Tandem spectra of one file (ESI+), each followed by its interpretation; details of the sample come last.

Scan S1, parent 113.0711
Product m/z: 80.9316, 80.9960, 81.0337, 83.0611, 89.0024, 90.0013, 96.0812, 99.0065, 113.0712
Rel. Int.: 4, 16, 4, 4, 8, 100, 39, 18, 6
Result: Tentative composition C5H9N2O+. This spectrum alone may not be enough to confirm it. Some main peaks are unassigned, so the spectrum may be mixed. tR 618 s.

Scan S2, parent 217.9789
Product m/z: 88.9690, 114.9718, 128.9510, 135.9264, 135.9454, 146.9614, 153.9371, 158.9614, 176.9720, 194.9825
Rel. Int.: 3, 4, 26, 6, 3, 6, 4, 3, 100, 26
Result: Likely inorganic or metal-containing ion. Estimated probability 0.80. tR 621 s.

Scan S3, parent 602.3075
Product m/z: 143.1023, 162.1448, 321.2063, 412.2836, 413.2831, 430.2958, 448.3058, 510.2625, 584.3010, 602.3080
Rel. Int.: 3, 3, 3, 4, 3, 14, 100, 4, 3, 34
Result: Candidate ion formulas, none certain: C29H49NO10P+ (score 0.17, explains 70%). tR 623 s.

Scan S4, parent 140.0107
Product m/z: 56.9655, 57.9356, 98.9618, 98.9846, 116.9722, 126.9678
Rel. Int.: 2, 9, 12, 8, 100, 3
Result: Likely inorganic or metal-containing ion. Estimated probability 0.80. tR 625 s.

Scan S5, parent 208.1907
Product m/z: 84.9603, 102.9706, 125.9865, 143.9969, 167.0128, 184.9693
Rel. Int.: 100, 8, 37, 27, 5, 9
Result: Tentative composition C10H26NO3+. This spectrum alone may not be enough to confirm it. Some main peaks are unassigned, so the spectrum may be mixed. tR 629 s.

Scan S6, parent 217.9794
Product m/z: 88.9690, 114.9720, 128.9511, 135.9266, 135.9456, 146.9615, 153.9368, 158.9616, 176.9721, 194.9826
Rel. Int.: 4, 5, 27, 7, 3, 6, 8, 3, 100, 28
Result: Likely inorganic or metal-containing ion. Estimated probability 0.80. tR 644 s.

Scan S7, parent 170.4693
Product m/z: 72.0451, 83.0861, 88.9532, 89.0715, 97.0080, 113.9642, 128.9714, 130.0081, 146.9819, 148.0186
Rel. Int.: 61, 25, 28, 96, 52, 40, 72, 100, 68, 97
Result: Unknown. tR 645 s.

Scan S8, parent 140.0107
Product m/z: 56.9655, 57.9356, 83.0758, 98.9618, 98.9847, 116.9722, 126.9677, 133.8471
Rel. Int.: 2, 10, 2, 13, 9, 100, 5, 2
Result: Likely inorganic or metal-containing ion. Estimated probability 0.80. tR 647 s.

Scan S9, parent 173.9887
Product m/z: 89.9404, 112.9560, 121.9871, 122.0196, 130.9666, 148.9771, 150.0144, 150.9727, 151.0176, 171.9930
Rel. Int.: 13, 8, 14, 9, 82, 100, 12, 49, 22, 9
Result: Likely inorganic or metal-containing ion. Estimated probability 0.80. tR 663 s.

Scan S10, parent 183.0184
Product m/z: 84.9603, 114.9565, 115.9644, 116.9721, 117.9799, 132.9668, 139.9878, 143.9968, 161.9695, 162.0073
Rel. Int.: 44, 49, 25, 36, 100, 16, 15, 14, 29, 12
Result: Likely inorganic or metal-containing ion. Estimated probability 0.80. tR 666 s.

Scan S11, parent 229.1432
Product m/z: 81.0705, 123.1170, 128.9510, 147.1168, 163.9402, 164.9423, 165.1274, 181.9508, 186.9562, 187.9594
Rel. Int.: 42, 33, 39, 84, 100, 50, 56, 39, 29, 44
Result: Ion C12H21O4+, likely [M+H]+ of C12H20O4; structure open. Some main peaks are unassigned, so the spectrum may be mixed. tR 667 s.

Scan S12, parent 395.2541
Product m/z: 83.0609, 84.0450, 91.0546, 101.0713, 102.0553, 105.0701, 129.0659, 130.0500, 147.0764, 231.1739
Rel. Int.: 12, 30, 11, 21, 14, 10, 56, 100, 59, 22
label: C4H7N2+, C4H6NO+, C7H7+, C4H9N2O+, C4H8NO2+, C8H9+, C5H9N2O2+, C5H8NO3+, C5H11N2O3+, -
Result: Ion C21H35N2O5+, likely [M+H]+ of C21H34N2O5; structure open. Likely class: Carboxylic acids and derivatives. Estimated probability 0.84. tR 667 s.

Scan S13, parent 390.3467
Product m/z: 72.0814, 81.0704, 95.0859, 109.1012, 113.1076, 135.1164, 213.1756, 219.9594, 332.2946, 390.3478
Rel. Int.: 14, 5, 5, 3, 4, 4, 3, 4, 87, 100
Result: By mass alone: 95.0859 C7H11+, 81.0704 C6H9+, 72.0814 C4H10N+. Candidate ion formulas, none certain: C24H44N3O+ (score 0.42, explains 70%). tR 679 s.

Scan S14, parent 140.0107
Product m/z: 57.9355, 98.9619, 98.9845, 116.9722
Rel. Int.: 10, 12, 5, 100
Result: Likely inorganic or metal-containing ion. Estimated probability 0.80. tR 679 s.

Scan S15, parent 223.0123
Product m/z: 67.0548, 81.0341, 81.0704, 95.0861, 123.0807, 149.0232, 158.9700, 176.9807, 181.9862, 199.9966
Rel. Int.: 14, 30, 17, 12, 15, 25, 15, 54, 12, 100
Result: Unknown. tR 684 s.

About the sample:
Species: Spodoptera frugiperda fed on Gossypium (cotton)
Instrument: Q Exactive
Preparation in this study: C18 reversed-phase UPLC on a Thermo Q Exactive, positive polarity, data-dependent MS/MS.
Material: larval midgut content
Method: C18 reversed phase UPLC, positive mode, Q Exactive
Project: Massive Cotton pos gutcontent faeces
Repository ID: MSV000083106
